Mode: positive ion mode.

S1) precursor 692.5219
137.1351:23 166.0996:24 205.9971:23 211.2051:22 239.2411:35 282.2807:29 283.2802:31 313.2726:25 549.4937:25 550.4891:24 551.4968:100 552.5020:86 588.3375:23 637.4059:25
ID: Ion formula probably C37H75NO8P+. tR 9.4 min.

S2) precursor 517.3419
251.0449:77[C12H12O4P+] 252.0500:19 307.1097:100[C16H20O4P+] 308.1090:14 345.7010:10 363.1729:80[C20H28O4P+ (loss of C11H22)] 364.1757:30 365.1671:10 397.3693:15 407.2532:10 419.2380:22[C24H36O4P+ (loss of C7H14)] 420.2350:14 514.5379:14 515.3569:37
ID: Ion C31H50O4P+, likely [M+H]+ of C31H49O4P; structure open. Likely class: Organic phosphoric acids and derivatives. This scan alone may not settle the call. tR 10.3 min.
Possible structures for C31H49O4P [M+H]+ (probability): CC(C)OP(=O)(Oc1ccc(C(C)(C)C)cc1C(C)(C)C)Oc1ccc(C(C)(C)C)cc1C(C)(C)C (in silico) 0.11; CCCOP(=O)(Oc1ccc(C(C)(C)C)cc1C(C)(C)C)Oc1ccc(C(C)(C)C)cc1C(C)(C)C (in silico) 0.05; not listed 0.84

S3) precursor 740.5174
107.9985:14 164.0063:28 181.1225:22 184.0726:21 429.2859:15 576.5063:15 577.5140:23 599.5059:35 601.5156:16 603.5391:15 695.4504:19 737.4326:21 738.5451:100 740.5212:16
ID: Ion formula probably C39H76NNaO8P+. This scan alone may not settle the call. tR 10.8 min.

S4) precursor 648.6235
155.0059:5 250.2506:8 252.2669:5[C17H34N+] 255.0533:5 262.2582:13 263.2548:10 264.2673:100[C18H34N+] 265.2728:20 282.2791:19[C18H36NO+] 283.2850:8 508.4464:5 587.3921:5 630.6144:7[C42H80NO2+ (loss of H2O)] 646.4288:12
ID: Ion C42H82NO3+, likely [M+H]+ of C42H81NO3; structure open. This scan alone may not settle the call. tR 10.4 min.

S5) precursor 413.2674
95.0481:5 104.1050:5 110.1033:6 171.0083:5 184.0726:9 189.0157:39[C8H6NaO4+] 189.0729:5 198.1222:6 301.1405:90[C16H22NaO4+ (loss of C8H16)] 302.1451:17 304.1671:5 319.1543:8 357.2420:6 413.2654:100[C24H38NaO4+ (precursor)]
ID: Tentatively Dioctyl Phthalate, CCCCCCCCOC(=O)c1ccccc1C(=O)OCCCCCCCC or a related isomer (C24H38O4, [M+Na]+). tR 9.8 min.
Possible structures for C24H38O4 [M+Na]+ (probability): Dioctyl Phthalate, CCCCCCCCOC(=O)c1ccccc1C(=O)OCCCCCCCC 0.34; Diisooctyl phthalate, CC(C)CCCCCOC(=O)c1ccccc1C(=O)OCCCCCC(C)C 0.12; 2-O-(2-ethylhexyl) 1-O-octyl benzene-1,2-dicarboxylate, CCCCCCCCOC(=O)c1ccccc1C(=O)OCC(CC)CCCC 0.05; CCCCCCC(C)OC(=O)c1ccccc1C(=O)OC(C)CCCCCC 0.03; not listed 0.46

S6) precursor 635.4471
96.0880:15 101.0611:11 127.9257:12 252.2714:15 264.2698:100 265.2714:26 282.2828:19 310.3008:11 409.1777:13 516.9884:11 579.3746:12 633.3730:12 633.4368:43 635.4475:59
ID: Small ions: 101.0611 C5H9O2+. tR 10.8 min.

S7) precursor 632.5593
105.0420:19 120.9717:14 159.0786:12 171.1014:11[C9H15O3+] 191.1805:11[C14H23+] 241.1473:10 242.2840:100[C16H36N+] 243.2880:17 264.2684:12[C18H34N+] 273.1638:11 493.4205:11 493.5478:12 536.4434:12 545.3567:11
ID: Ion formula probably C40H74NO4+. This scan alone may not settle the call. tR 9.8 min.

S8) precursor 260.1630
118.0510:12 119.0655:12 146.0588:42[C9H8NO+ (loss of C7H14O)] 147.0667:49 148.0750:11[C9H10NO+ (loss of C7H12O)] 155.0726:11 162.0508:12 168.0752:11 175.0624:100 176.0638:13 184.0964:27 186.0536:20 188.0697:41[C11H10NO2+ (loss of C5H12)] 260.1645:99[C16H22NO2+ (precursor)]
ID: Likely 2-heptyl-3-hydroxy-4(1H)-Quinolone, CCCCCCCc1nc2ccccc2c(O)c1O or a close isomer (C16H21NO2, [M+H]+). tR 10.4 min.
Possible structures for C16H21NO2 [M+H]+ (probability): 2-heptyl-3-hydroxy-4(1H)-Quinolone, CCCCCCCc1nc2ccccc2c(O)c1O 0.43; not listed 0.57

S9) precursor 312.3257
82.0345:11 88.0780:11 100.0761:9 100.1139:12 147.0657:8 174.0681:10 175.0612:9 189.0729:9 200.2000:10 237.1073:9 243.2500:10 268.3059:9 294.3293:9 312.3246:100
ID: Ion formula probably C20H42NO+. This scan alone may not settle the call. tR 9.9 min.

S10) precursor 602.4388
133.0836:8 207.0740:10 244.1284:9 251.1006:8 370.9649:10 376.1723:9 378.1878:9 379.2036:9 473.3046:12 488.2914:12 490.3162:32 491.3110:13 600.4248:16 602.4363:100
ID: Ion formula probably C34H61NNaO6+. This scan alone may not settle the call. tR 10.3 min.

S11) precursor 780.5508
48.0249:15 91.0637:17 146.9828:56[C4H4O4P+] 184.0723:100[C5H15NO4P+] 185.0792:20 213.0813:15 264.2657:17 575.5050:17[C37H67O4+] 597.4804:32 599.5115:22 693.9835:24 721.4680:21 722.4767:16[C40H69NO8P+ (loss of C4H10)] 723.4836:17
ID: Tentatively the lipid PC 36:5 (C44H78NO8P, [M+H]+). tR 9.0 min.

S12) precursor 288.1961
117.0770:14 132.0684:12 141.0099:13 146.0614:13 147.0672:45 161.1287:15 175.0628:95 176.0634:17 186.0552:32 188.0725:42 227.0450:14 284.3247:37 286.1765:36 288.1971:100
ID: Composition C18H26NO2+; not identified further. Some main peaks are unassigned, so the spectrum may be mixed. tR 10.7 min.

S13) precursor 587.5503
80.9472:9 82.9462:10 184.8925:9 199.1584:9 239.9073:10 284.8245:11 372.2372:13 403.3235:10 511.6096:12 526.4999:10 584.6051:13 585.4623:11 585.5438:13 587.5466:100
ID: Ion formula probably C36H72N2NaO2+. Another ion of the same compound would help confirm this. tR 10.7 min.

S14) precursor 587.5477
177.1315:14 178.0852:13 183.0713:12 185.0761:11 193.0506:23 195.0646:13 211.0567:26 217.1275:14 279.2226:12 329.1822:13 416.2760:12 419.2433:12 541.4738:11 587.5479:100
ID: Composition C36H72N2NaO2+; not identified further. Another ion of the same compound would help confirm this. Some main peaks are unassigned, so the spectrum may be mixed. tR 10.2 min.

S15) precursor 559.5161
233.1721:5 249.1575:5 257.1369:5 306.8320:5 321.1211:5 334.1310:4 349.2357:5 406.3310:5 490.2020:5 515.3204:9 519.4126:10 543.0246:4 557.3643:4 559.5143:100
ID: Ion formula probably C34H68N2NaO2+. Another ion of the same compound would help confirm this. tR 10.5 min.

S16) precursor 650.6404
184.0759:7 252.2663:10 262.2596:9 264.2686:100[C18H34N+] 264.3087:8 265.2692:19 266.2805:7 282.2780:22[C18H36NO+] 283.2838:7 563.4843:9 647.4328:7 647.4855:7 647.6246:7 648.6508:7
ID: Tentatively the lipid Cer 42:1;O2 (C42H83NO3, [M+H]+). tR 10.4 min.

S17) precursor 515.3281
95.0865:7[C7H11+] 146.0298:7 155.0134:6 197.0345:16 243.9389:6 271.1081:7[C13H20O4P+] 291.0789:24[C15H16O4P+] 292.0813:9 347.1425:60[C19H24O4P+ (loss of C12H24)] 348.1436:11 385.1901:9[C23H30O3P+ (loss of C8H18O)] 403.2027:100[C23H32O4P+ (loss of C8H16)] 404.2091:26 459.2637:18[C27H40O4P+ (loss of C4H8)]
ID: Ion C31H48O4P+, likely [M+H]+ of C31H47O4P; structure open. tR 9.6 min.
Possible structures for C31H47O4P [M+H]+ (probability): CC(=O)CP(=O)(Oc1ccc(C(C)(C)C)cc1C(C)(C)C)Oc1ccc(C(C)(C)C)cc1C(C)(C)C (in silico) 0.06; CC(C)(C)c1cc2c(c(C(C)(C)C)c1)OP(=O)(O)Oc1c(cc(C(C)(C)C)cc1C(C)(C)C)CCC2 0.06; not listed 0.88

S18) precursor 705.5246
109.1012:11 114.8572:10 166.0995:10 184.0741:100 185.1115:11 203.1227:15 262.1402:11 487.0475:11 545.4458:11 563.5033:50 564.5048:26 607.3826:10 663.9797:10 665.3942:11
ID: Losses from the precursor: C2H8NO4P to 564.5048. Small ions: 109.1012 C8H13+. tR 10.7 min.

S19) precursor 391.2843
116.1348:7 121.0310:14 123.1241:9 126.0618:10 148.0378:7 149.0236:100[C8H5O3+] 150.0241:9 151.0290:9 151.1473:10[C11H19+] 155.0655:8 159.0790:9 159.1166:9[C12H15+] 344.2946:8 346.3262:10
ID: Ion C24H39O4+, likely [M+H]+ of C24H38O4; structure open. Likely class: Benzene and substituted derivatives. tR 9.7 min.
Possible structures for C24H38O4 [M+H]+ (probability): 2-O-octan-3-yl 1-O-octyl benzene-1,2-dicarboxylate, CCCCCCCCOC(=O)c1ccccc1C(=O)OC(CC)CCCCC 0.06; 1-O-heptyl 2-O-nonyl benzene-1,2-dicarboxylate, CCCCCCCCCOC(=O)c1ccccc1C(=O)OCCCCCCC 0.05; 2-hexadecoxycarbonylbenzoic acid, CCCCCCCCCCCCCCCCOC(=O)c1ccccc1C(=O)O 0.05; not listed 0.84

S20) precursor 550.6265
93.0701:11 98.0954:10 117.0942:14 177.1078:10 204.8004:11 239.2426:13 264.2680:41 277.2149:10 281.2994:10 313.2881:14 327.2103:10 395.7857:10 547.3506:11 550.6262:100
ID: Ion formula probably C38H80N+. This scan alone may not settle the call. tR 10.4 min.

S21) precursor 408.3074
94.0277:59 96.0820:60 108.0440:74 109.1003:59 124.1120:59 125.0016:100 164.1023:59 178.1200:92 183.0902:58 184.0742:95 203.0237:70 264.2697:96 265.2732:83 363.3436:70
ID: Small ions: 124.1120 C8H14N+, 96.0820 C6H10N+. tR 8.9 min.

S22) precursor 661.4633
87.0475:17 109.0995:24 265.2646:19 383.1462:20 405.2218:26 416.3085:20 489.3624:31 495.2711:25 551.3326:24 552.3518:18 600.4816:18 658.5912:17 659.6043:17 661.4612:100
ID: Ion formula probably C37H66NaO8+. The call may need more than this one scan. Some main peaks are unassigned, so the spectrum may be mixed. tR 10.6 min.

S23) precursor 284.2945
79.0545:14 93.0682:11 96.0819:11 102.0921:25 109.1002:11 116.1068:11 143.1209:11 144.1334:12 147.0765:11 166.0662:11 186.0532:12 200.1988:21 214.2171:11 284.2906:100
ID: Small ions: 102.0921 C5H12NO+, 79.0545 C6H7+. tR 9.1 min.

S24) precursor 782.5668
87.1014:6 104.1091:5 124.9991:13[C2H6O4P+] 145.0826:5 146.9827:7 184.0734:100[C5H15NO4P+] 185.0806:11[C9H13O4+] 186.0757:6 196.0016:5 241.2733:5 598.5369:5 724.6465:5 780.6274:6 782.5721:11[C44H81NO8P+ (precursor)]
ID: Likely the lipid PC 36:4 (C44H80NO8P, [M+H]+). tR 9.5 min.

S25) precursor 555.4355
180.1338:25 190.1218:36[C12H16NO+] 197.0784:51[C5H13N2O6+] 208.1347:34[C12H18NO2+] 218.1173:31[C13H16NO2+] 234.1079:27 236.1243:29 254.1370:100[C13H20NO4+] 264.2671:86[C18H34N+] 265.2715:25 303.1575:27 412.4160:26[C26H54NO2+ (loss of C5H5NO4)] 446.2513:42 498.3483:38
ID: Ion formula probably C31H59N2O6+. Another ion of the same compound would help confirm this. tR 9.7 min.

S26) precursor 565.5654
123.1130:8 125.0683:8 264.2680:43[C18H34N+] 281.2981:26 282.2781:93[C18H36NO+] 283.2825:29 299.3048:37[C18H39N2O+] 300.3068:9 309.3247:29[C20H41N2+] 310.3100:100[C20H40NO+] 311.3140:24 312.3140:15 327.3348:34[C20H43N2O+] 563.3782:10
ID: Likely N-[2-(hexadecanoylamino)ethyl]octadecanamide, CCCCCCCCCCCCCCCCCC(=O)NCCNC(=O)CCCCCCCCCCCCCCC or a close isomer (C36H72N2O2, [M+H]+). Likely class: Fatty Acyls. tR 10.1 min.
Possible structures for C36H72N2O2 [M+H]+ (probability): N-[2-(hexadecanoylamino)ethyl]octadecanamide, CCCCCCCCCCCCCCCCCC(=O)NCCNC(=O)CCCCCCCCCCCCCCC 0.73; not listed 0.27

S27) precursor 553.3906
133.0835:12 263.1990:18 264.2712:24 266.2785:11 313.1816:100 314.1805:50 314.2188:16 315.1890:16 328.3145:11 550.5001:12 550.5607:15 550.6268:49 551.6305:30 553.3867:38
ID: Ion formula probably C30H58NaO5S+. This scan alone may not settle the call. Some main peaks are unassigned, so the spectrum may be mixed. tR 10.9 min.

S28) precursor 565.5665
168.1660:8 217.0139:8 264.2682:62[C18H34N+] 265.2726:9 281.2950:28[C18H37N2+] 282.2797:87[C18H36NO+] 299.3042:22[C18H39N2O+] 300.3231:9 300.3439:9 309.3284:16[C20H41N2+] 310.3102:100[C20H40NO+] 311.3114:18 327.3347:22[C20H43N2O+] 328.3380:11
ID: Tentatively N-[2-(hexadecanoylamino)ethyl]octadecanamide, CCCCCCCCCCCCCCCCCC(=O)NCCNC(=O)CCCCCCCCCCCCCCC or a related isomer (C36H72N2O2, [M+H]+). tR 10.9 min.
Possible structures for C36H72N2O2 [M+H]+ (probability): N-[2-(hexadecanoylamino)ethyl]octadecanamide, CCCCCCCCCCCCCCCCCC(=O)NCCNC(=O)CCCCCCCCCCCCCCC 0.66; not listed 0.34

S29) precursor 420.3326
109.1023:10[C8H13+] 131.0833:9 133.0846:14 170.8390:9 171.1380:100[C10H19O2+] 172.1391:25 185.0708:8 195.1202:8 243.0548:9 334.2873:9 336.9822:11 370.1535:10 373.3730:9 404.3378:8
ID: Ion formula probably C22H46NO6+. tR 8.6 min.

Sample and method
Source given for the study: Homo sapiens
MS platform: maXis
Preparation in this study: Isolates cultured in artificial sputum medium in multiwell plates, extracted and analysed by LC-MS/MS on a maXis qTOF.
Material: culture
Medium: artificial sputum medium
Dataset: CF Strains ASM Media
Tags: Cystic Fibrosis, isolates, pathogen
